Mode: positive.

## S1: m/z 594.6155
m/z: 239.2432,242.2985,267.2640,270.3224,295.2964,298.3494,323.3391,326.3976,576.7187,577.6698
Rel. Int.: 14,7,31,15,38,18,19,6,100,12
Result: Tentative composition C39H80NO2+. A better scan would help confirm this. RT 3982 s.

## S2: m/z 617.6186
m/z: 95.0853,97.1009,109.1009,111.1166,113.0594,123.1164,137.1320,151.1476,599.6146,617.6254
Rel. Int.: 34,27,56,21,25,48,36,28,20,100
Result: Ranked ion formulas (unconfirmed): C42H81O2+ (100% of fragment height). Under C42H81O2+: main product ions: 599.6146 C42H79O+, 151.1476 C11H19+, 137.1320 C10H17+, 123.1164 C9H15+, 113.0594 C6H9O2+, 111.1166 C8H15+, 109.1009 C8H13+, 97.1009 C7H13+, 95.0853 C7H11+. RT 3989 s.

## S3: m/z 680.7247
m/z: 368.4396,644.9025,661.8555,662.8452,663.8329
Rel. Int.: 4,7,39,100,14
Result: Reads as inorganic or metal-containing ion. Estimated probability 0.80. RT 3989 s.

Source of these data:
Organism or sample type: Homo sapiens
Mass spectrometer: LTQ Orbitrap Velos
Study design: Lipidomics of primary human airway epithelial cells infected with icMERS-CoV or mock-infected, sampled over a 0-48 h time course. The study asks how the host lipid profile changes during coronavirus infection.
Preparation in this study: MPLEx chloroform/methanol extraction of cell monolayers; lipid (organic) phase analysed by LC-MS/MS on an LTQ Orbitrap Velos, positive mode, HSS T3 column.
Sample: time: 36 h; material: primary human airway epithelial cells; treatment: mock infection; method: lipidomics LC-MS/MS positive mode, HSS T3 column, LTQ Orbitrap Velos
Dataset: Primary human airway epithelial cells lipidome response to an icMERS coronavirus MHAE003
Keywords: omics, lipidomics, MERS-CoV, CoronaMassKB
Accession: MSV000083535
